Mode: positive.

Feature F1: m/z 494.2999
m/z 221.138 (55)
m/z 178.117 (58)
m/z 177.111 (334)
m/z 175.096 (43) (C8H15O4+)
m/z 168.106 (37)
m/z 159.102 (28)
m/z 155.099 (121)
m/z 146.093 (139)
m/z 134.088 (61)
m/z 133.085 (1000)
m/z 131.069 (42) (C6H11O3+)
m/z 124.080 (200)
m/z 120.080 (23)
m/z 117.089 (28)
m/z 111.073 (70)
m/z 102.067 (333)
Assignment: Tentative composition C27H44NO5S+. This scan alone may not settle the call. (p = 0.52). Elutes at 295 s.

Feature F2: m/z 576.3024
m/z 576.304 (771) (precursor)
m/z 464.218 (272)
m/z 463.220 (706)
m/z 348.161 (310)
m/z 298.143 (906)
m/z 295.129 (341)
m/z 282.180 (456)
m/z 277.117 (480)
m/z 229.152 (301)
m/z 211.143 (825) (C11H19N2O2+)
m/z 201.088 (387) (C8H13N2O4+)
m/z 183.150 (464) (C10H19N2O+)
m/z 173.090 (372)
m/z 169.096 (1000) (C8H13N2O2+)
m/z 141.102 (767) (C7H13N2O+)
m/z 129.104 (344)
m/z 120.080 (495) (C8H10N+)
m/z 110.070 (353) (C5H8N3+)
Assignment: C28H42N5O8+; most likely C28H41N5O8 as [M+H]+. No structure assigned. This scan alone may not settle the call. (p = 0.73). Elutes at 241 s.

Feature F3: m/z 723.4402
m/z 723.434 (47) (precursor)
m/z 459.279 (36)
m/z 381.186 (52) (C27H25O2+)
m/z 271.062 (36)
m/z 265.166 (41) (C12H25O6+ (*CCOCCOCCOCCOCCOCCO))
m/z 263.141 (41) (C19H19O+)
m/z 229.153 (64)
m/z 221.138 (112) (C10H21O5+ (*CCOCCOCCOCCOCCO))
m/z 219.125 (44) (C10H19O5+)
m/z 178.114 (47)
m/z 177.112 (601) (C8H17O4+ (*CCOCCOCCOCCO))
m/z 175.096 (149) (C8H15O4+)
m/z 136.075 (41)
m/z 134.091 (62)
m/z 133.086 (1000) (C6H13O3+ (*CCOCCOCCO))
m/z 131.069 (106) (C6H11O3+)
m/z 120.082 (65)
m/z 117.090 (85) (C6H13O2+)
Assignment: [M+H]+ of C32H66O17, probably HO-PEG16-OH, OCCOCCOCCOCCOCCOCCOCCOCCOCCOCCOCCOCCOCCOCCOCCOCCO. (p = 0.85). Elutes at 265 s.
Ranked candidates for C32H66O17 [M+H]+: HO-PEG16-OH, OCCOCCOCCOCCOCCOCCOCCOCCOCCOCCOCCOCCOCCOCCOCCOCCO: 0.85; other: 0.15

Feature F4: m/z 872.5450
m/z 872.545 (318) (precursor)
m/z 857.517 (26)
m/z 856.521 (87)
m/z 855.516 (186) (C38H79O20+ (NH3 lost))
m/z 573.349 (26)
m/z 441.268 (32)
m/z 397.245 (55) (C18H37O9+)
m/z 353.217 (54) (C16H33O8+)
m/z 309.191 (77) (C14H29O7+)
m/z 265.164 (84) (C12H25O6+)
m/z 221.138 (158) (C10H21O5+)
m/z 219.124 (70) (C10H19O5+)
m/z 178.116 (54)
m/z 177.112 (641) (C8H17O4+)
m/z 175.096 (136) (C8H15O4+)
m/z 134.089 (70)
m/z 133.086 (1000) (C6H13O3+)
m/z 131.070 (105) (C6H11O3+)
Assignment: C38H82NO20+; most likely C38H78O20 as [M+NH4]+. No structure assigned. (p = 0.84). Elutes at 281 s.
Ranked candidates for C38H78O20 [M+NH4]+: OCCOCCOCCOCCOCCOCCOCCOCCOCCOCCOCCOCCOCCOCCOCCOCCOCCOCCOCCO: 0.47; other: 0.53

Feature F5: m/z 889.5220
m/z 889.521 (89) (precursor)
m/z 588.378 (315)
m/z 560.383 (105)
m/z 489.307 (192)
m/z 475.293 (149)
m/z 466.217 (87)
m/z 465.214 (315)
m/z 426.316 (89)
m/z 425.314 (341)
m/z 397.318 (86)
m/z 376.224 (114)
m/z 327.248 (104)
m/z 326.245 (497)
m/z 312.230 (90)
m/z 303.154 (170)
m/z 302.151 (1000)
m/z 227.176 (386) (C12H23N2O2+)
m/z 199.181 (112) (C11H23N2O+)
Assignment: Tentatively CC(C)CC(N)C(=O)NC(CC(C)C)C(=O)NC(C(=O)NC(C(=O)NC(Cc1ccc(O)cc1)C(=O)N1CCCC1C(=O)NC(Cc1c[nH]c2ccccc12)C(=O)O)C(C)C)C(C)C or a related isomer (C47H68N8O9, [M+H]+). (p = 0.67). Elutes at 348 s.
Ranked candidates for C47H68N8O9 [M+H]+: CC(C)CC(N)C(=O)NC(CC(C)C)C(=O)NC(C(=O)NC(C(=O)NC(Cc1ccc(O)cc1)C(=O)N1CCCC1C(=O)NC(Cc1c[nH]c2ccccc12)C(=O)O)C(C)C)C(C)C: 0.67; other: 0.33

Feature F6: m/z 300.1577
m/z 300.158 (65) (precursor)
m/z 243.148 (140)
m/z 216.073 (69)
m/z 215.069 (301) (C13H11O3+ (C5H11N lost))
m/z 197.058 (279) (C13H9O2+ (C5H13NO lost))
m/z 187.073 (151) (C12H11O2+ (C6H11NO lost))
m/z 173.057 (46)
m/z 170.066 (130)
m/z 169.063 (1000) (C12H9O+ (C6H13NO2 lost))
m/z 152.107 (51) (C9H14NO+ (C9H8O2 lost))
m/z 149.058 (90) (C9H9O2+ (C9H13NO lost))
m/z 142.073 (139)
m/z 141.068 (735) (C11H9+ (C7H13NO3 lost))
m/z 138.090 (151) (C8H12NO+ (C10H10O2 lost))
m/z 131.049 (169) (C9H7O+ (C9H15NO2 lost))
m/z 115.053 (80) (C9H7+ (C9H15NO3 lost))
m/z 112.074 (59) (C6H10NO+ (C12H12O2 lost))
m/z 103.052 (71) (C8H7+ (C10H15NO3 lost))
Assignment: [M+H]+ of C18H21NO3; best candidate, uncertain: O=C(C=CC=CC=Cc1ccc(O)c(O)c1)N1CCCCC1. (p = 0.67). Elutes at 386 s.
Ranked candidates for C18H21NO3 [M+H]+: O=C(C=CC=CC=Cc1ccc(O)c(O)c1)N1CCCCC1: 0.67; other: 0.33

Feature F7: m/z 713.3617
m/z 713.358 (396) (precursor)
m/z 464.220 (306)
m/z 463.217 (788)
m/z 299.141 (159)
m/z 298.139 (281)
m/z 295.128 (171)
m/z 277.116 (351)
m/z 252.152 (90)
m/z 251.149 (727)
m/z 224.159 (147)
m/z 223.155 (1000)
m/z 201.087 (195)
m/z 178.135 (125)
m/z 169.097 (416) (C8H13N2O2+)
m/z 166.084 (100)
m/z 141.102 (214) (C7H13N2O+)
m/z 120.082 (97) (C8H10N+)
m/z 110.070 (345) (C5H8N3+)
Assignment: C34H49N8O9+; most likely C34H48N8O9 as [M+H]+. No structure assigned. (p = 0.86). Elutes at 222 s.
Ranked candidates for C34H48N8O9 [M+H]+: CCC(C)C(NC(=O)C(N)Cc1cnc[nH]1)C(=O)N1CCCC1C(=O)NC(C)C(=O)NC(CCC(=O)O)C(=O)NC(Cc1ccccc1)C(=O)O (in silico): 0.11; CC(C)CC(NC(=O)C(N)Cc1cnc[nH]1)C(=O)N1CCCC1C(=O)NC(C)C(=O)NC(CCC(=O)O)C(=O)NC(Cc1ccccc1)C(=O)O (in silico): 0.03; other: 0.86

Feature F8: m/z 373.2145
m/z 331.170 (64)
m/z 313.080 (53)
m/z 261.131 (82)
m/z 234.157 (246)
m/z 233.153 (1000) (C15H21O2+ (C6H8N2O2 lost))
m/z 221.140 (60)
m/z 217.103 (80)
m/z 215.142 (214) (C15H19O+ (C6H10N2O3 lost))
m/z 201.120 (141)
m/z 191.114 (55)
m/z 177.113 (299)
m/z 170.059 (83) (C11H8NO+)
m/z 166.088 (65)
m/z 144.073 (151)
m/z 134.093 (83)
m/z 133.086 (496)
m/z 131.072 (53)
m/z 102.067 (60)
Assignment: Tentative composition C21H29N2O4+. This scan alone may not settle the call. (p = 0.73). Elutes at 265 s.

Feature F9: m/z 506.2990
m/z 407.227 (99) (C20H31N4O5+ (C5H9NO lost))
m/z 341.222 (91)
m/z 313.220 (119) (C15H29N4O3+ (C10H11NO3 lost))
m/z 271.181 (110) (C17H23N2O+)
m/z 270.182 (622) (C13H24N3O3+)
m/z 243.135 (118)
m/z 242.153 (160)
m/z 237.125 (206)
m/z 213.159 (695) (C11H21N2O2+)
m/z 197.130 (89) (C10H17N2O2+)
m/z 185.165 (1000) (C10H21N2O+)
m/z 171.113 (266) (C8H15N2O2+)
m/z 167.089 (146)
m/z 166.086 (788) (C9H12NO2+)
m/z 129.102 (119) (C6H13N2O+)
m/z 129.066 (181) (C5H9N2O2+)
m/z 120.081 (441) (C8H10N+)
m/z 101.071 (98) (C4H9N2O+)
Assignment: C25H40N5O6+; most likely C25H39N5O6 as [M+H]+. No structure assigned. (p = 0.88). Elutes at 248 s.

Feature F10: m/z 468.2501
m/z 468.252 (172) (precursor)
m/z 322.213 (199)
m/z 305.184 (152) (C17H25N2O3+ (C9H9NO2 lost))
m/z 292.202 (342) (C16H26N3O2+ (C10H8O3 lost))
m/z 251.137 (117) (C13H19N2O3+)
m/z 234.112 (391) (C13H16NO3+)
m/z 204.102 (320) (C12H14NO2+)
m/z 187.106 (161) (C8H15N2O3+)
m/z 178.057 (153)
m/z 177.054 (1000) (C10H9O3+)
m/z 170.061 (174) (C11H8NO+)
m/z 159.091 (287) (C10H11N2+)
m/z 155.117 (115) (C8H15N2O+)
m/z 147.044 (287) (C9H7O2+)
m/z 145.027 (165) (C9H5O2+)
m/z 136.078 (253) (C8H10NO+)
m/z 129.102 (108) (C6H13N2O+)
m/z 120.081 (141) (C8H10N+)
Assignment: Tentatively COc1cc(C=CC(=O)NCCCCNCCCNC(=O)C=Cc2ccc(O)cc2)ccc1O or a related isomer (C26H33N3O5, [M+H]+). (p = 0.52). Elutes at 249 s.
Ranked candidates for C26H33N3O5 [M+H]+: COc1cc(C=CC(=O)NCCCCNCCCNC(=O)C=Cc2ccc(O)cc2)ccc1O: 0.06; COc1cc(C=CC(=O)NCCCNCCCCNC(=O)C=Cc2ccc(O)cc2)ccc1O: 0.05; COc1cc(C=CC(=O)N(CCCCN)CCCNC(=O)C=Cc2ccc(O)cc2)ccc1O: 0.04; COc1cc(C=CC(=O)N(CCCN)CCCCNC(=O)C=Cc2ccc(O)cc2)ccc1O: 0.04; COc1cc(C=CC(=O)NCCCN(CCCCN)C(=O)C=Cc2ccc(O)cc2)ccc1O: 0.03; other: 0.78

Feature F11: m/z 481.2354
m/z 400.169 (204)
m/z 382.192 (204)
m/z 369.164 (231)
m/z 355.175 (161)
m/z 257.141 (280)
m/z 235.120 (365)
m/z 229.118 (203) (C10H17N2O4+)
m/z 212.119 (232)
m/z 195.089 (227)
m/z 187.143 (294) (C9H19N2O2+)
m/z 183.114 (391) (C9H15N2O2+)
m/z 180.101 (530) (C10H14NO2+)
m/z 166.087 (254) (C9H12NO2+)
m/z 166.061 (162)
m/z 129.101 (233) (C6H13N2O+)
m/z 120.080 (694) (C8H10N+)
m/z 118.086 (289) (C5H12NO2+)
m/z 110.071 (1000)
Assignment: Tentative composition C27H33N2O6+. Another ion of the same compound would help confirm this. (p = 0.55). Elutes at 262 s.

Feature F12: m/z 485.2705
m/z 485.271 (1000) (precursor)
m/z 483.255 (54)
m/z 482.267 (204)
m/z 381.201 (55) (C22H30NaO4+ (C5H12S lost))
m/z 360.166 (119)
m/z 359.162 (206) (C19H28NaO3S+ (C8H14O lost))
m/z 331.168 (58) (C18H28NaO2S+ (C9H14O2 lost))
m/z 321.128 (54)
m/z 277.099 (64)
m/z 233.073 (62)
m/z 218.101 (76)
m/z 207.059 (66)
m/z 180.105 (106)
m/z 177.114 (61)
m/z 166.090 (82)
m/z 152.070 (61)
m/z 133.086 (63)
m/z 115.077 (490) (C6H11O2+)
Assignment: Tentative composition C27H42NaO4S+. Another ion of the same compound would help confirm this. (p = 0.64). Elutes at 356 s.

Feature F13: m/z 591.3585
m/z 312.229 (81)
m/z 279.135 (104) (C19H19O2+)
m/z 263.136 (58)
m/z 235.141 (129)
m/z 229.152 (51)
m/z 221.139 (96) (C10H21O5+ (*CCOCCOCCOCCOCCO))
m/z 214.162 (50)
m/z 213.159 (229)
m/z 201.119 (61)
m/z 185.164 (182)
m/z 177.112 (505) (C8H17O4+ (*CCOCCOCCOCCO))
m/z 175.096 (103) (C8H15O4+)
m/z 136.075 (186)
m/z 134.089 (68)
m/z 133.086 (1000) (C6H13O3+ (*CCOCCOCCO))
m/z 131.071 (85) (C6H11O3+)
m/z 129.102 (74)
m/z 116.070 (56)
Assignment: [M+H]+ of C26H54O14, probably HO-PEG13-OH, OCCOCCOCCOCCOCCOCCOCCOCCOCCOCCOCCOCCOCCO. (p = 0.85). Elutes at 243 s.
Ranked candidates for C26H54O14 [M+H]+: HO-PEG13-OH, OCCOCCOCCOCCOCCOCCOCCOCCOCCOCCOCCOCCOCCO: 0.85; other: 0.15

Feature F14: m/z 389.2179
m/z 371.160 (71)
m/z 219.072 (62)
m/z 206.085 (61)
m/z 205.096 (205) (C11H13N2O2+ (C9H16N2O2 lost))
m/z 189.074 (89)
m/z 188.071 (1000) (C11H10NO2+)
m/z 185.130 (57) (C9H17N2O2+)
m/z 180.103 (73) (C10H14NO2+)
m/z 178.087 (74) (C10H12NO2+)
m/z 170.062 (76) (C11H8NO+)
m/z 160.079 (57)
m/z 159.093 (196) (C10H11N2+)
m/z 157.132 (284) (C8H17N2O+)
m/z 146.061 (364) (C9H8NO+)
m/z 129.105 (67)
m/z 120.082 (89) (C8H10N+)
m/z 118.065 (57) (C8H8N+)
m/z 110.067 (66)
Assignment: Tentatively CC(C)CC(NC(=O)C(C)N)C(=O)NC(Cc1c[nH]c2ccccc12)C(=O)O or a related isomer (C20H28N4O4, [M+H]+). (p = 0.52). Elutes at 255 s.
Ranked candidates for C20H28N4O4 [M+H]+: CC(C)CC(NC(=O)C(C)N)C(=O)NC(Cc1c[nH]c2ccccc12)C(=O)O: 0.30; CCC(C)C(NC(=O)C(C)N)C(=O)NC(Cc1c[nH]c2ccccc12)C(=O)O: 0.04; other: 0.66

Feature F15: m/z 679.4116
m/z 250.165 (50)
m/z 249.156 (54)
m/z 229.157 (60) (C16H21O+)
m/z 223.155 (69) (C10H23O5+)
m/z 221.136 (142) (C10H21O5+)
m/z 219.123 (59) (C10H19O5+)
m/z 201.123 (59)
m/z 187.108 (54)
m/z 179.129 (50) (C8H19O4+)
m/z 177.111 (680) (C8H17O4+)
m/z 175.095 (110) (C8H15O4+)
m/z 159.101 (50) (C8H15O3+)
m/z 155.081 (60)
m/z 134.088 (75)
m/z 133.086 (1000) (C6H13O3+)
m/z 131.071 (80) (C6H11O3+)
m/z 117.092 (76) (C6H13O2+)
m/z 89.058 (71) (C4H9O2+)
Assignment: [M+H]+ of C30H62O16; best candidate, uncertain: HO-PEG15-OH, OCCOCCOCCOCCOCCOCCOCCOCCOCCOCCOCCOCCOCCOCCOCCO. (p = 0.56). Elutes at 258 s.
Ranked candidates for C30H62O16 [M+H]+: HO-PEG15-OH, OCCOCCOCCOCCOCCOCCOCCOCCOCCOCCOCCOCCOCCOCCOCCO: 0.56; other: 0.44

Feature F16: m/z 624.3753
m/z 622.025 (348)
m/z 613.338 (188)
m/z 581.310 (84)
m/z 569.311 (150)
m/z 525.285 (143)
m/z 481.257 (108)
m/z 437.233 (76)
m/z 221.136 (129)
m/z 177.111 (540)
m/z 166.089 (122)
m/z 155.098 (108)
m/z 146.091 (70) (C5H12N3O2+)
m/z 145.084 (118)
m/z 144.076 (179)
m/z 134.089 (85)
m/z 133.085 (1000)
m/z 124.080 (123)
m/z 102.066 (182) (C3H8N3O+)
Assignment: Tentative composition C32H51N5NaO6+. Another ion of the same compound would help confirm this. (p = 0.73). Elutes at 337 s.

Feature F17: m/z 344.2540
m/z 332.145 (94)
m/z 285.145 (96)
m/z 245.191 (110)
m/z 232.198 (96)
m/z 231.170 (485) (C11H23N2O3+ (C6H11NO lost))
m/z 227.178 (126) (C12H23N2O2+ (C5H11NO2 lost))
m/z 226.119 (80)
m/z 200.180 (118)
m/z 199.180 (1000) (C11H23N2O+ (C6H11NO3 lost))
m/z 185.166 (358) (C10H21N2O+ (C7H13NO3 lost))
m/z 183.118 (81) (C14H15+ (C3H19N3O4 lost))
m/z 157.102 (84) (C12H13+ (C5H21N3O4 lost))
m/z 157.078 (103) (C10H9N2+ (C7H25NO4 lost))
m/z 148.033 (84)
m/z 130.064 (109) (C9H8N+)
m/z 129.104 (100) (C6H13N2O+)
m/z 120.081 (121) (C8H10N+)
m/z 118.085 (117) (C5H12NO2+)
Assignment: Tentative composition C17H34N3O4+. (p = 0.78). Elutes at 225 s.
Ranked candidates for C17H33N3O4 [M+H]+: Leu-Leu-Val, CC(C)CC(N)C(=O)NC(CC(C)C)C(=O)NC(C(=O)O)C(C)C: 0.34; Ile-Leu-Val, CCC(C)C(N)C(=O)NC(CC(C)C)C(=O)NC(C(=O)O)C(C)C: 0.12; Ile-Ile-Val, CCC(C)C(N)C(=O)NC(C(=O)NC(C(=O)O)C(C)C)C(C)CC: 0.08; Leu-Ile-Val, CCC(C)C(NC(=O)C(N)CC(C)C)C(=O)NC(C(=O)O)C(C)C: 0.05; other: 0.41

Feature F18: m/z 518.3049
m/z 518.312 (27) (precursor)
m/z 516.314 (29)
m/z 516.262 (37)
m/z 419.228 (30)
m/z 393.219 (31)
m/z 247.156 (43) (C12H23O5+)
m/z 221.145 (30)
m/z 215.146 (35)
m/z 199.150 (45) (C15H19+)
m/z 177.114 (75)
m/z 159.101 (78) (C8H15O3+)
m/z 144.078 (33)
m/z 133.087 (119)
m/z 124.082 (30)
m/z 116.080 (110)
m/z 115.077 (1000) (C6H11O2+)
m/z 102.066 (28)
m/z 100.116 (27)
Assignment: Tentatively Ser-CA, CC(CCC(=O)NC(CO)C(=O)O)C1CCC2C3C(O)CC4CC(O)CCC4(C)C3CC(O)C12C or a related isomer (C27H45NO7, [M+Na]+). Another ion of the same compound would help confirm this. (p = 0.51). Elutes at 361 s.

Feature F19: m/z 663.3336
m/z 378.159 (139)
m/z 287.177 (168)
m/z 286.175 (1000)
m/z 277.120 (210)
m/z 259.110 (106)
m/z 252.130 (138) (C7H18N5O5+)
m/z 249.122 (188) (C13H17N2O3+)
m/z 246.120 (110) (C8H16N5O4+)
m/z 229.154 (664) (C11H21N2O3+)
m/z 199.106 (157)
m/z 189.125 (246) (C8H17N2O3+)
m/z 187.110 (165)
m/z 186.090 (107)
m/z 171.112 (131) (C8H15N2O2+)
m/z 169.096 (490) (C8H13N2O2+)
m/z 141.102 (144) (C7H13N2O+)
m/z 120.079 (147)
m/z 110.071 (129) (C5H8N3+)
Assignment: C31H47N6O10+; most likely C31H46N6O10 as [M+H]+. No structure assigned. This scan alone may not settle the call. (p = 0.83). Elutes at 230 s.
Ranked candidates for C31H46N6O10 [M+H]+: CC(NC(=O)C1CCCN1C(=O)C(NC(=O)C(Cc1ccccc1)NC(=O)C(N)CCC(=O)O)C(C)O)C(=O)NC(C(=O)O)C(C)C (in silico): 0.15; other: 0.85

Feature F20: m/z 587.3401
m/z 358.177 (213)
m/z 357.177 (1000) (C15H25N4O6+)
m/z 339.165 (442)
m/z 244.094 (238)
m/z 243.134 (804)
m/z 242.146 (223) (C6H20N5O5+)
m/z 229.152 (404) (C11H21N2O3+)
m/z 229.118 (310)
m/z 228.133 (410) (C10H18N3O3+)
m/z 225.125 (217)
m/z 215.137 (358)
m/z 214.155 (364) (C10H20N3O2+)
m/z 214.119 (288) (C9H16N3O3+)
m/z 201.125 (706) (C9H17N2O3+)
m/z 197.128 (272) (C10H17N2O2+)
m/z 186.124 (603) (C8H16N3O2+)
m/z 183.112 (385) (C9H15N2O2+)
m/z 129.103 (209) (C6H13N2O+)
Assignment: Tentative composition C26H47N6O9+. This scan alone may not settle the call. (p = 0.73). Elutes at 224 s.

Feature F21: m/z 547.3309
m/z 547.325 (70)
m/z 229.145 (75) (C12H21O4+)
m/z 226.116 (73)
m/z 221.137 (99) (C10H21O5+ (*CCOCCOCCOCCOCCO))
m/z 217.083 (66)
m/z 201.121 (77)
m/z 187.102 (73)
m/z 177.111 (456) (C8H17O4+ (*CCOCCOCCOCCO))
m/z 175.095 (151) (C8H15O4+)
m/z 159.088 (126)
m/z 152.072 (68)
m/z 136.076 (114)
m/z 134.093 (85)
m/z 133.085 (1000) (C6H13O3+ (*CCOCCOCCO))
m/z 131.069 (91) (C6H11O3+)
m/z 129.102 (84)
m/z 120.080 (92)
m/z 116.070 (105)
Assignment: [M+H]+ of C24H50O13, probably dodecaethylene glycol, OCCOCCOCCOCCOCCOCCOCCOCCOCCOCCOCCOCCO. (p = 0.85). Elutes at 235 s.
Ranked candidates for C24H50O13 [M+H]+: dodecaethylene glycol, OCCOCCOCCOCCOCCOCCOCCOCCOCCOCCOCCOCCO: 0.85; other: 0.15

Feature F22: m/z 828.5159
m/z 828.514 (285) (precursor)
m/z 812.492 (80)
m/z 811.490 (225) (C36H75O19+ (NH3 lost))
m/z 485.295 (27)
m/z 425.222 (28)
m/z 397.243 (41) (C18H37O9+)
m/z 353.216 (63) (C16H33O8+)
m/z 309.189 (74) (C14H29O7+)
m/z 265.164 (88) (C12H25O6+)
m/z 221.137 (183) (C10H21O5+)
m/z 219.122 (90) (C10H19O5+)
m/z 178.114 (64)
m/z 177.112 (643) (C8H17O4+)
m/z 175.096 (143) (C8H15O4+)
m/z 134.089 (74)
m/z 133.086 (1000) (C6H13O3+)
m/z 131.070 (83) (C6H11O3+)
m/z 117.090 (31)
Assignment: C36H78NO19+; most likely C36H74O19 as [M+NH4]+. No structure assigned. (p = 0.70). Elutes at 274 s.
Ranked candidates for C36H74O19 [M+NH4]+: OCCOCCOCCOCCOCCOCCOCCOCCOCCOCCOCCOCCOCCOCCOCCOCCOCCOCCO: 0.30; other: 0.70

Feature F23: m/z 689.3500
m/z 687.376 (306)
m/z 458.228 (79)
m/z 413.236 (151)
m/z 313.190 (146)
m/z 312.191 (1000)
m/z 285.118 (117)
m/z 259.113 (98)
m/z 249.124 (109) (C13H17N2O3+)
m/z 231.113 (112) (C13H15N2O2+)
m/z 229.152 (93)
m/z 215.139 (535) (C10H19N2O3+)
m/z 209.097 (92) (C15H13O+)
m/z 201.122 (128) (C9H17N2O3+)
m/z 199.109 (113) (C9H15N2O3+)
m/z 177.107 (86)
m/z 171.113 (84) (C8H15N2O2+)
m/z 129.100 (116)
m/z 120.080 (103) (C8H10N+)
Assignment: C33H49N6O10+; most likely C33H48N6O10 as [M+H]+. No structure assigned. This scan alone may not settle the call. (p = 0.90). Elutes at 243 s.
Ranked candidates for C33H48N6O10 [M+H]+: CC(C)C(NC(=O)C1CCCN1C(=O)C1CCCN1C(=O)C(NC(=O)C(Cc1ccccc1)NC(=O)C(N)CCC(=O)O)C(C)O)C(=O)O (in silico): 0.17; other: 0.83

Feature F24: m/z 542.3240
m/z 532.313 (181)
m/z 436.247 (358) (C22H34N3O6+ (C3H10N2O2 lost))
m/z 413.255 (194)
m/z 395.242 (205)
m/z 311.660 (191)
m/z 283.141 (323)
m/z 265.130 (193)
m/z 233.151 (213)
m/z 229.154 (418) (C11H21N2O3+)
m/z 228.130 (216) (C5H18N5O5+)
m/z 227.103 (1000) (C10H15N2O4+)
m/z 215.138 (301) (C10H19N2O3+)
m/z 213.159 (245) (C11H21N2O2+)
m/z 199.107 (714) (C9H15N2O3+)
m/z 186.167 (213)
m/z 186.123 (502) (C8H16N3O2+)
m/z 185.165 (995) (C10H21N2O+)
m/z 129.102 (671) (C6H13N2O+)
Assignment: C25H44N5O8+; most likely C25H43N5O8 as [M+H]+. No structure assigned. This scan alone may not settle the call. (p = 0.84). Elutes at 246 s.

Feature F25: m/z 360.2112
m/z 251.148 (104) (C11H23O6+ (C5H7N3 lost))
m/z 229.121 (54) (C15H17O2+ (CH13N3O4 lost))
m/z 224.155 (109)
m/z 223.155 (178) (C10H23O5+ (C6H7N3O lost))
m/z 215.135 (111)
m/z 202.128 (86)
m/z 201.123 (1000) (C9H17N2O3+ (C7H13NO3 lost))
m/z 184.096 (155) (C9H14NO3+ (C7H16N2O3 lost))
m/z 183.113 (162) (C9H15N2O2+ (C7H15NO4 lost))
m/z 178.133 (127) (C10H16N3+ (C6H14O6 lost))
m/z 171.055 (76) (C10H7N2O+ (C6H23NO5 lost))
m/z 166.087 (57) (C9H12NO2+ (C7H18N2O4 lost))
m/z 156.101 (355) (C8H14NO2+)
m/z 155.117 (86) (C8H15N2O+)
m/z 141.102 (227) (C7H13N2O+)
m/z 120.081 (310) (C8H10N+)
m/z 110.072 (262)
m/z 103.057 (102)
Assignment: Tentative composition C16H30N3O6+. This scan alone may not settle the call. (p = 0.78). Elutes at 220 s.

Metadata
The study covers: Homo sapiens, Rattus norvegicus
Mass spectrometer: maXis
Preparation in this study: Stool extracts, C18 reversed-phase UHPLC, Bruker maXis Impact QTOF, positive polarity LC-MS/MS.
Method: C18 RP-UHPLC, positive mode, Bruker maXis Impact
Material: stool
Title: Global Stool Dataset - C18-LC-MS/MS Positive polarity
Keywords: Stool
Repository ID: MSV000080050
